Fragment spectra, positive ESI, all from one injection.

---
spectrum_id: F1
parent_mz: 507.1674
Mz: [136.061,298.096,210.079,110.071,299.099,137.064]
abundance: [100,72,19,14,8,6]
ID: Small ions: 136.061 C5H6N5+, 110.071 C5H8N3+. Elutes at 1.0 min.

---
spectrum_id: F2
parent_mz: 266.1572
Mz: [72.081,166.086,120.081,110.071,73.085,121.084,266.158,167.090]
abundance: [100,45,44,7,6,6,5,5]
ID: [M+H]+ of C14H20N2O3; a weak lead is Valylphenylalanine, CC(C)C(N)C(=O)NC(Cc1ccccc1)C(=O)O or something close to it. Class: Carboxylic acids and derivatives. The selected precursor is its M+1 isotope peak. (p = 0.65). Elutes at 1.5 min.

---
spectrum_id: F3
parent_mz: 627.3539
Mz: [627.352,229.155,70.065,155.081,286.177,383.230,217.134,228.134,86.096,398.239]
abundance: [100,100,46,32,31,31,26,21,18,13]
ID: Small ions: 155.081 C7H11N2O2+, 86.096 C5H12N+, 70.065 C4H8N+. Elutes at 4.2 min.

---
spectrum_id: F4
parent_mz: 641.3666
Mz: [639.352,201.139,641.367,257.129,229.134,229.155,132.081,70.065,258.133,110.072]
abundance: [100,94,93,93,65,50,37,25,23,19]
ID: Small ions: 132.081 C9H10N+, 70.065 C4H8N+. Elutes at 5.2 min.

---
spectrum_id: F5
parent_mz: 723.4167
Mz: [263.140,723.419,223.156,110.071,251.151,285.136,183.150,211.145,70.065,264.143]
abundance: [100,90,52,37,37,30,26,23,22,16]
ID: Likely formula C37H54N8O7 ([M+H]+, ion C37H55N8O7+). (p = 0.96). Elutes at 5.2 min.
Peak assignments: 70.065 C4H8N+; 110.071 C5H8N3+; 211.145 C11H19N2O2+; 223.156 C13H21NO2+•; 251.151 C14H21NO3+•; 285.136 C17H19NO3+•; 723.419 C37H55N8O7+ (precursor)

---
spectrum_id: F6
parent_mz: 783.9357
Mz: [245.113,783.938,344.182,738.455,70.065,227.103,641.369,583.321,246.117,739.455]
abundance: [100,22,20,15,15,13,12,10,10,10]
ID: Small ions: 70.065 C4H8N+. Elutes at 7.4 min.

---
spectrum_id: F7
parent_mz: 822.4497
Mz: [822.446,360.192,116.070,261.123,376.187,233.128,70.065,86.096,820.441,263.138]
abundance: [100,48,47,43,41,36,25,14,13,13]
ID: Small ions: 116.070 C5H10NO2+, 86.096 C5H12N+, 70.065 C4H8N+. Elutes at 7.5 min.

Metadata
Acquired on: impact
Sample: medium: LB; extract: solid-phase extraction; time: 48 h; run type: medium control
Project: Burkholderia trimethoprim LB
